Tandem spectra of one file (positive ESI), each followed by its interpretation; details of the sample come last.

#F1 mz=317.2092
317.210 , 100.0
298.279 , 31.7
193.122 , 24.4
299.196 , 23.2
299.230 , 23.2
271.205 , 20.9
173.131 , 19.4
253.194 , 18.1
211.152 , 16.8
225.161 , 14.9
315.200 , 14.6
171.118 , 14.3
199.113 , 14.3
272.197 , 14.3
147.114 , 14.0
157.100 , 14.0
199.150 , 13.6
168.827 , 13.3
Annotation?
C20H29O3+; most likely C20H28O3 as [M+H]+. No structure assigned. RT 316 s.

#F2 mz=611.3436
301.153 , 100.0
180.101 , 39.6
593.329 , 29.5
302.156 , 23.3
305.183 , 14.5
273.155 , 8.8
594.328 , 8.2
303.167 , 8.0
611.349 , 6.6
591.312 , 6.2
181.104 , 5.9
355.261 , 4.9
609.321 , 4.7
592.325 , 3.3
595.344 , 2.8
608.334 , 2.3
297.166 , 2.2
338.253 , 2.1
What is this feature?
Ion formula probably C33H47N4O7+. A better scan would help confirm this. RT 318 s.
Assigned peaks: 180.101: C10H14NO2+; 273.155: C11H21N4O4+; 301.153: C17H21N2O3+; 355.261: C24H35O2+; 593.329: C33H45N4O6+ loss of H2O

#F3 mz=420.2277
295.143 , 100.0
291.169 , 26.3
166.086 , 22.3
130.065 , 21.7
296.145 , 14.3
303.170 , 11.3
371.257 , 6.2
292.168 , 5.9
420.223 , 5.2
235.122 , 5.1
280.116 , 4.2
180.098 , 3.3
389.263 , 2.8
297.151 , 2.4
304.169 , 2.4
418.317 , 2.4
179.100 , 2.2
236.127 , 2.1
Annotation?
Ion formula probably C25H30N3O3+. RT 317 s.
Assigned peaks: 130.065: C9H8N+; 166.086: C9H12NO2+; 235.122: C16H15N2+; 291.169: C16H23N2O3+; 292.168: C20H22NO+; 295.143: C18H19N2O2+; 303.170: C17H23N2O3+; 420.223: precursor

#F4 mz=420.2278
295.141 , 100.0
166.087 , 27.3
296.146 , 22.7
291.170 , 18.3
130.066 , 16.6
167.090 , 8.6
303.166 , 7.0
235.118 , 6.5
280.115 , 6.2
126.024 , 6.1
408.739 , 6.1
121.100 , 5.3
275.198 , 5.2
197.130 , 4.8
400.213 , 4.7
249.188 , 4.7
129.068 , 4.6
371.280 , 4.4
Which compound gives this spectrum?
Ion formula probably C25H30N3O3+. A better scan would help confirm this. RT 320 s.
Assigned peaks: 121.100: C9H13+; 130.066: C9H8N+; 166.087: C9H12NO2+; 197.130: C15H17+; 291.170: C16H23N2O3+; 295.141: C18H19N2O2+

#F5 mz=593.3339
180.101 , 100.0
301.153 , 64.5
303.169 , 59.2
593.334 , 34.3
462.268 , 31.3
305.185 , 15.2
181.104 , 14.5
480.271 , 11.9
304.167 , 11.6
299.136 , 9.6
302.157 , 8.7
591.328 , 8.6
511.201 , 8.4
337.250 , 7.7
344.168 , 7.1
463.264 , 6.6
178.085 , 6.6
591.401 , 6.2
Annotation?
Ion formula probably C33H45N4O6+. Class: Tetrapyrroles and derivatives. RT 322 s.
Assigned peaks: 178.085: C10H12NO2+; 180.101: C10H14NO2+; 301.153: C17H21N2O3+; 303.169: C17H23N2O3+; 305.185: C17H25N2O3+; 480.271: C29H38NO5+; 593.334: precursor
Ranked candidates for C33H44N4O6 [M+H]+: Urobilinogen, CCC1=C(C)C(Cc2[nH]c(Cc3[nH]c(CC4NC(=O)C(C)=C4CC)c(C)c3CCC(=O)O)c(CCC(=O)O)c2C)NC1=O, p=0.49; not listed, p=0.51

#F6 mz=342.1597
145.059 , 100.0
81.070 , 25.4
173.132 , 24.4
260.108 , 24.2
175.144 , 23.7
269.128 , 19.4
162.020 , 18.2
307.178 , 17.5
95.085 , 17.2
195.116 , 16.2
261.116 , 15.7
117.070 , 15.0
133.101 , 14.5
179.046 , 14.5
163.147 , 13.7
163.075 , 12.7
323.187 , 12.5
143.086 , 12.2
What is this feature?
Low-mass fragments fit 173.132 C13H17+, 145.059 C5H9N2O3+, 143.086 C11H11+, 133.101 C10H13+, 117.070 C9H9+, 95.085 C7H11+, 81.070 C6H9+. RT 318 s.

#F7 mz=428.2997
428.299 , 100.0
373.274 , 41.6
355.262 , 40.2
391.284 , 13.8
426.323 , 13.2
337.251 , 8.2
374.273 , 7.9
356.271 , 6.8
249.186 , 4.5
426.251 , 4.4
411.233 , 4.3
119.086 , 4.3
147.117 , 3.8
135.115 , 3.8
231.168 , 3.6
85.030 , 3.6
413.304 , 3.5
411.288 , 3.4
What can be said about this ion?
Ion formula probably C23H42NO6+. A better scan would help confirm this. Much of the strong signal is not assigned to this ion. RT 315 s.

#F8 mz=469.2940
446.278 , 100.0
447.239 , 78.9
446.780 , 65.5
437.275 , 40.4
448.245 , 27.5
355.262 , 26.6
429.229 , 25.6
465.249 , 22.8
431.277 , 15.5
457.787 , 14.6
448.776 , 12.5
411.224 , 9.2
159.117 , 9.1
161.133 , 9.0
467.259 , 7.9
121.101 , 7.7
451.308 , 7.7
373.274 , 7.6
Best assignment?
Low-mass fragments fit 161.133 C12H17+, 159.117 C12H15+, 121.101 C9H13+. RT 314 s.

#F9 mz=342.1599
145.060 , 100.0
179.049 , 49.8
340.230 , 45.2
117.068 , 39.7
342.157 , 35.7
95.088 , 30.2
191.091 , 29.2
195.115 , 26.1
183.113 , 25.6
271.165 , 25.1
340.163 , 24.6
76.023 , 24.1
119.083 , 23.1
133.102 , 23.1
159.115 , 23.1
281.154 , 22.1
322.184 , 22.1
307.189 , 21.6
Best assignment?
Low-mass fragments fit 145.060 C5H9N2O3+, 133.102 C10H13+. RT 319 s.

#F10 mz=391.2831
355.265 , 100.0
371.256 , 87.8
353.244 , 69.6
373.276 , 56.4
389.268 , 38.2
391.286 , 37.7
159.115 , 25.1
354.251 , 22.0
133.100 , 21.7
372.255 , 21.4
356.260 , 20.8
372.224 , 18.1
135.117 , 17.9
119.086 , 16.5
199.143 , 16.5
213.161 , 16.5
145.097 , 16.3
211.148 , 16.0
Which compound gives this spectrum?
The ion is C24H39O4+. RT 323 s.

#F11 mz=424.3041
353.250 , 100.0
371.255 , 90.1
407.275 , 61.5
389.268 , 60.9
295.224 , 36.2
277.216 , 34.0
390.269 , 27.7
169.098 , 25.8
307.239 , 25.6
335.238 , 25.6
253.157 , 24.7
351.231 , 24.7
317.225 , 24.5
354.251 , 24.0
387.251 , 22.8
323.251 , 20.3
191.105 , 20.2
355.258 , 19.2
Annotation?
C24H42NO5+; most likely C24H38O5 as [M+NH4]+. No structure assigned. RT 308 s.

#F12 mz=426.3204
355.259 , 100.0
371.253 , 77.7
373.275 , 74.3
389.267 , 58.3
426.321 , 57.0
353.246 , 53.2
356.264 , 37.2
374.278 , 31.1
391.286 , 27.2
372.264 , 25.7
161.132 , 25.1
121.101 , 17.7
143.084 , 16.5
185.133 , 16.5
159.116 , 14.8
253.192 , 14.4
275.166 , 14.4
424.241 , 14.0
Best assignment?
Likely cholic acid, CC(CCC(=O)O)C1CCC2C3C(O)CC4CC(O)CCC4(C)C3CC(O)C12C or a close isomer (C24H40O5, [M+NH4]+). RT 319 s.

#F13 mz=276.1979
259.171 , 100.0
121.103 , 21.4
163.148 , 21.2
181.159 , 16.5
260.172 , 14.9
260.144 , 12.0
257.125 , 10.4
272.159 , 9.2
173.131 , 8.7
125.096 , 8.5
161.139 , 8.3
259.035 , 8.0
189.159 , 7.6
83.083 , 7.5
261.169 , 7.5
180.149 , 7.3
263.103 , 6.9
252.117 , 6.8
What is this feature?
Ion formula probably C14H30NO2S+. A better scan would help confirm this. RT 321 s.
Assigned peaks: 125.096: C8H13O+; 163.148: C12H19+; 181.159: C12H21O+ loss of C2H9NOS; 259.171: C14H27O2S+ loss of NH3

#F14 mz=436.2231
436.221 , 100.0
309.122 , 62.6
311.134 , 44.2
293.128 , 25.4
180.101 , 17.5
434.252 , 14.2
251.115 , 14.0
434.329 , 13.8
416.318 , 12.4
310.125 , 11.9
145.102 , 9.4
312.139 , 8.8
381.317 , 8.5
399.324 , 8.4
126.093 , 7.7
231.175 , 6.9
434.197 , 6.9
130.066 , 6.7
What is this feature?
Low-mass fragments fit 145.102 C11H13+. RT 321 s.

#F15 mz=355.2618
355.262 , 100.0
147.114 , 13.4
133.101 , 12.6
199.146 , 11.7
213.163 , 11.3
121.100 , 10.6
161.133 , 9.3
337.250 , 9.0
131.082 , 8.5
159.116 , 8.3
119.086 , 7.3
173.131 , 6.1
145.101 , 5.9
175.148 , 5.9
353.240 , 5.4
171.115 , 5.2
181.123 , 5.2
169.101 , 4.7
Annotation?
The ion is C24H35O2+. May be an in-source fragment. RT 311 s.
Assigned peaks: 121.100: C9H13+; 133.101: C10H13+; 145.101: C11H13+; 159.116: C12H15+; 161.133: C12H17+; 169.101: C13H13+; 171.115: C13H15+; 173.131: C13H17+; 175.148: C13H19+; 181.123: C11H17O2+; 199.146: C15H19+; 213.163: C16H21+; 337.250: C24H33O+ loss of H2O; 355.262: precursor

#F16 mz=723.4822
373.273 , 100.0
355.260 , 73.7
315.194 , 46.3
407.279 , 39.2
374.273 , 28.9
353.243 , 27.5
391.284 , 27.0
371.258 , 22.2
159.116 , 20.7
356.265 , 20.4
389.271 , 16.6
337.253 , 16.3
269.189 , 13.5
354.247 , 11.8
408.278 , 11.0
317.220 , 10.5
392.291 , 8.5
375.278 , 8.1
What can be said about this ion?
Ion formula probably C42H68NaO8+. A better scan would help confirm this. RT 307 s.
Assigned peaks: 159.116: C12H15+; 337.253: C24H33O+; 371.258: C24H35O3+; 391.284: C24H39O4+

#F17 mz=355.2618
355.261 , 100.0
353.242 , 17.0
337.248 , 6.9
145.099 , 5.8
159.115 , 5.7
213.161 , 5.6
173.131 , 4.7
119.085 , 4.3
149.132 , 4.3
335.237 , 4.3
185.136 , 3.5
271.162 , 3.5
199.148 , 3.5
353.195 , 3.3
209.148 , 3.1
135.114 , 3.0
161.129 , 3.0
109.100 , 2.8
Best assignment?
The ion is C24H35O2+. May be an in-source fragment. RT 312 s.

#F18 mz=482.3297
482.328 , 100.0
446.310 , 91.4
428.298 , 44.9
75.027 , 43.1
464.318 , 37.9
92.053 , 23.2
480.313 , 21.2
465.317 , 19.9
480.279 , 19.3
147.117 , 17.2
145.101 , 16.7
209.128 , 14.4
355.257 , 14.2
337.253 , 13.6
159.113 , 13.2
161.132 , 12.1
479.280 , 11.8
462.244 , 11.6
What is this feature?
[M+H]+ of C27H47NO4S; a weak lead is CSCCNC(=O)CCC(C)C1CCC2C3C(O)CC4CC(O)CCC4(C)C3CC(O)C12C or something close to it. Class: Steroids and steroid derivatives. A better scan would help confirm this. RT 313 s.
Assigned peaks: 75.027: C3H7S+; 92.053: C3H10NS+; 145.101: C11H13+; 147.117: C11H15+; 161.132: C12H17+; 428.298: C27H42NOS+ loss of 3 H2O; 446.310: C27H44NO2S+ loss of 2 H2O; 464.318: C27H46NO3S+ loss of H2O; 482.328: precursor
Ranked candidates for C27H47NO4S [M+H]+: CSCCNC(=O)CCC(C)C1CCC2C3C(O)CC4CC(O)CCC4(C)C3CC(O)C12C, p=0.33; CSCCNC(=O)CCC(C)C1CCC2C3C(O)C(O)C4CC(O)CCC4(C)C3CCC12C, p=0.10; not listed, p=0.57

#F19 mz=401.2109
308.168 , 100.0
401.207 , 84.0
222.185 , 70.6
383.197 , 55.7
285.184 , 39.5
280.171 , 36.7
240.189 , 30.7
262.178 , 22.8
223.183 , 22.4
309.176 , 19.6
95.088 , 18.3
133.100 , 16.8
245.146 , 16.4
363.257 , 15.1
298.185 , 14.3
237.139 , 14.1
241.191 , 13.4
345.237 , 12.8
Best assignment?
Ion formula probably C19H33N2O5S+. A better scan would help confirm this. RT 320 s.
Assigned peaks: 133.100: C10H13+; 222.185: C14H24NO+; 237.139: C16H17N2+; 262.178: C16H24NO2+; 280.171: C16H26NOS+; 308.168: C17H26NO2S+ loss of C2H7NO3; 383.197: C19H31N2O4S+ loss of H2O; 401.207: precursor

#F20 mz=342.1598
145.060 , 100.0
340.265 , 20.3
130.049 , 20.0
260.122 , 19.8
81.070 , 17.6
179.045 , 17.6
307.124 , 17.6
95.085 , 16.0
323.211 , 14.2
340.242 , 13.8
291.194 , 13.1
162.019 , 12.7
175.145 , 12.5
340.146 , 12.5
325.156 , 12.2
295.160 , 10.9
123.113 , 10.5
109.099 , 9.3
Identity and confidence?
Precursor loses H2O + NH3 to 307.124. Low-mass fragments fit 130.049 C5H8NO3+, 95.085 C7H11+, 81.070 C6H9+. RT 320 s.

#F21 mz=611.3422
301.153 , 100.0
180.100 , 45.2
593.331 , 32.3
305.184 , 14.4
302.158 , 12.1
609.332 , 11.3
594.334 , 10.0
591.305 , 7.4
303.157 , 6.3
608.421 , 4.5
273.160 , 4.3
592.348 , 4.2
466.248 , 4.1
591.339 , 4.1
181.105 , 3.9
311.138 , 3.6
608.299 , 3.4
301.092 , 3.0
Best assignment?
Precursor loses H2O to 593.331. Candidate ion formulas, none certain: C36H48N2NaO5+ 0.13. RT 319 s.

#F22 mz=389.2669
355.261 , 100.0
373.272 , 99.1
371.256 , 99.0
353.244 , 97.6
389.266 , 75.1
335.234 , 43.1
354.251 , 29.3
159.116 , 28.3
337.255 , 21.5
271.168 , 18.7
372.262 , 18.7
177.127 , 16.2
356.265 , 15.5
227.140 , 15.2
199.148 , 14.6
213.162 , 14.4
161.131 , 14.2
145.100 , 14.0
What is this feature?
The ion is C24H37O4+. RT 308 s.
Assigned peaks: 145.100: C11H13+; 159.116: C12H15+; 161.131: C12H17+; 177.127: C12H17O+; 199.148: C15H19+; 213.162: C16H21+; 227.140: C16H19O+; 271.168: C18H23O2+; 335.234: C24H31O+ loss of 3 H2O; 353.244: C24H33O2+ loss of 2 H2O; 371.256: C24H35O3+ loss of H2O; 389.266: precursor

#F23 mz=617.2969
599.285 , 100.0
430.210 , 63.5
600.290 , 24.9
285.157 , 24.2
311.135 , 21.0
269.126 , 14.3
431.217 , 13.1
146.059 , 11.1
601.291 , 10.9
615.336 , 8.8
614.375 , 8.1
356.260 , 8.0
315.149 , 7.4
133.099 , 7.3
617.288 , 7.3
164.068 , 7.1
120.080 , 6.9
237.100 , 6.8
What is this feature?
Precursor loses H2O to 599.285. Low-mass fragments fit 120.080 C8H10N+. Candidate ion formulas, none certain: C37H42N2NaO5+ 0.10. RT 315 s.

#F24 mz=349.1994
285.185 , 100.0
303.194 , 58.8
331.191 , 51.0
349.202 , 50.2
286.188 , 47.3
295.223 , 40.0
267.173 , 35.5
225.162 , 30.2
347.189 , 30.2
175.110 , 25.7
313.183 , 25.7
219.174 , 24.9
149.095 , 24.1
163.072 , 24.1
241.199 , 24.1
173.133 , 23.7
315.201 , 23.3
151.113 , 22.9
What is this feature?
C20H29O5+; most likely C20H28O5 as [M+H]+. No structure assigned. RT 322 s.

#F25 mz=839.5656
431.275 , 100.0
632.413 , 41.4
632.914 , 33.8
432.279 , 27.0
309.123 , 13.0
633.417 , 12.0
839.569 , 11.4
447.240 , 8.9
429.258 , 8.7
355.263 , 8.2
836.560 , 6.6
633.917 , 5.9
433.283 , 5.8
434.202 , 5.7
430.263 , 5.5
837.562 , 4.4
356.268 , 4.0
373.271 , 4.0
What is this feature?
The ion is C48H80NaO10+. RT 311 s.

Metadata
Sample origin: Mus musculus
Mass spectrometer: maXis
Preparation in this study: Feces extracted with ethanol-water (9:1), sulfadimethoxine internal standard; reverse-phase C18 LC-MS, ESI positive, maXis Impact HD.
This injection: material: feces; strain: FVB; method: reverse phase C18, ESI positive, maXis Impact HD; health: FVB, NASH driven HCC; antibiotics: none; extract: ethanol-water (9:1); treatment: high-fat diet; time: 5 months
Data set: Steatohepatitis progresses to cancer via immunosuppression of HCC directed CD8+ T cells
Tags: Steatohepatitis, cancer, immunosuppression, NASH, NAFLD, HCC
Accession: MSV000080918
